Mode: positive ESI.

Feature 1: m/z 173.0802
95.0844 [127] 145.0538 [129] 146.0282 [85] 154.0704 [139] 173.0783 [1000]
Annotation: Tentative composition C6H14NaO4+. Another ion of the same compound would help confirm this. It comes off at 1.1 min.

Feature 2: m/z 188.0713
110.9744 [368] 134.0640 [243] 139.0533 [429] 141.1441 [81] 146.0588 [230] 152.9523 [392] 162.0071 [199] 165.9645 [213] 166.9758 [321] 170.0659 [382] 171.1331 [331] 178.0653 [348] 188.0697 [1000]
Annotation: Composition C11H10NO2+; not identified further. A better scan would help confirm this. Some main peaks are unassigned, so the spectrum may be mixed. It comes off at 1.2 min.

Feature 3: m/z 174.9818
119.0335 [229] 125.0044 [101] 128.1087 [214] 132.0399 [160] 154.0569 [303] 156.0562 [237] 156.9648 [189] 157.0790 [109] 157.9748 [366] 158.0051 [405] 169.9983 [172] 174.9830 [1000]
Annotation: Likely inorganic or metal-containing ion. A better scan would help confirm this. (p = 0.78). It comes off at 1.3 min.

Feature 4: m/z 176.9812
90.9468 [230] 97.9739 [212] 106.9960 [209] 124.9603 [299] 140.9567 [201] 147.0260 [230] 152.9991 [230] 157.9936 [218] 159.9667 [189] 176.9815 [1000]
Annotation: Likely inorganic or metal-containing ion. A better scan would help confirm this. (p = 0.73). It comes off at 1.3 min.

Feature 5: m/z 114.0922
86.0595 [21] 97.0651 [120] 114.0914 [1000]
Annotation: Ion C6H12NO+, likely [M+H]+ of C6H11NO; structure open. (p = 0.86). It comes off at 1.3 min.
Peaks: 86.0595: C4H8NO+; 97.0651: C6H9O+; 114.0914: precursor

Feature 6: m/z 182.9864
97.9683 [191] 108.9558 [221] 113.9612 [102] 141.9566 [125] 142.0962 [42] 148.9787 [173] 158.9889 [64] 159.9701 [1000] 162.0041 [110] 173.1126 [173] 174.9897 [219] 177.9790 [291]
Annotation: Likely inorganic or metal-containing ion. (p = 0.80). It comes off at 1.3 min.

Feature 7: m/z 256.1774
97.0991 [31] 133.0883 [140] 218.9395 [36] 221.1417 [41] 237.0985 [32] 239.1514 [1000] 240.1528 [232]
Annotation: Likely pentaethylene glycol, OCCOCCOCCOCCOCCO (C10H22O6, [M+NH4]+). A better scan would help confirm this. (p = 0.82). It comes off at 1.4 min.
Peaks: 239.1514: C10H23O6+
Ranked candidates for C10H22O6 [M+NH4]+: pentaethylene glycol, OCCOCCOCCOCCOCCO (0.82); not listed (0.18)

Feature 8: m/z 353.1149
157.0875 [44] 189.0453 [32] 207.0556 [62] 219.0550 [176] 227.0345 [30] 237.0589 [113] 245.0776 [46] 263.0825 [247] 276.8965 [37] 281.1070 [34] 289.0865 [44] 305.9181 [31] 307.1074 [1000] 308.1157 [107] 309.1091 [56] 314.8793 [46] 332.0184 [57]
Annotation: Tentative composition C19H17N2O5+. A better scan would help confirm this. (p = 0.69). It comes off at 1.5 min.
Peaks: 207.0556: C13H7N2O+; 263.0825: C16H11N2O2+; 307.1074: C18H15N2O3+

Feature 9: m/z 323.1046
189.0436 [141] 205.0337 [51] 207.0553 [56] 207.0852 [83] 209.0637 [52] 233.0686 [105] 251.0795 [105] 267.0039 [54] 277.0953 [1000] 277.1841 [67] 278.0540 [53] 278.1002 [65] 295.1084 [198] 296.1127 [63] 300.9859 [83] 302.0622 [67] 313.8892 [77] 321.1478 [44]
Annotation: Tentative composition C18H15N2O4+. A better scan would help confirm this. (p = 0.73). It comes off at 1.5 min.
Peaks: 207.0553: C13H7N2O+; 251.0795: C15H11N2O2+; 277.0953: C17H13N2O2+; 295.1084: C17H15N2O3+

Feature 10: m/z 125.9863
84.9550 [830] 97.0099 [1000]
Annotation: Likely inorganic or metal-containing ion. A better scan would help confirm this. (p = 0.75). It comes off at 1.6 min.

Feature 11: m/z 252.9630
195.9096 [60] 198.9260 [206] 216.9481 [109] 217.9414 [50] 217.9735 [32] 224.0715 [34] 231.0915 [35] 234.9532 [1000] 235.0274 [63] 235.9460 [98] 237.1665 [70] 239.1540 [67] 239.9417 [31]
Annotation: Likely inorganic or metal-containing ion. (p = 0.80). It comes off at 1.6 min.

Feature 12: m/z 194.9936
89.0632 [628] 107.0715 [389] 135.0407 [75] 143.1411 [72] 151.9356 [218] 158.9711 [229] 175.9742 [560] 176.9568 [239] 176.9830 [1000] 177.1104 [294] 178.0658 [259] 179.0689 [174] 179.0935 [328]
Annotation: Likely inorganic or metal-containing ion. A better scan would help confirm this. (p = 0.71). It comes off at 1.6 min.

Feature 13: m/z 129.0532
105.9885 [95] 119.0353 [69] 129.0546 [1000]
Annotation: Tentative composition C6H9O3+. A better scan would help confirm this. It comes off at 1.6 min.

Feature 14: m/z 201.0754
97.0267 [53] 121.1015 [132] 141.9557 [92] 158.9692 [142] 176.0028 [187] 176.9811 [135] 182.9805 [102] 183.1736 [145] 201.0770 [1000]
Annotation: Likely inorganic or metal-containing ion. A better scan would help confirm this. (p = 0.78). It comes off at 1.6 min.

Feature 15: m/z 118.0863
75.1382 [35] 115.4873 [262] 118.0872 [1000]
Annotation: Tentative composition C5H12NO2+. A better scan would help confirm this. It comes off at 1.7 min.

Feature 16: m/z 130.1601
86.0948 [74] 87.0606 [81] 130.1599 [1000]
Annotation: Composition C8H20N+; not identified further. It comes off at 1.7 min.

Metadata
Species: Homo sapiens
Instrument: maXis
Run details: material: facial skin swab; extract: ethanol-water 1:1; method: C18 reverse phase, ESI positive, maXis; clinical group: healthy
Dataset: Shiseido skin samples
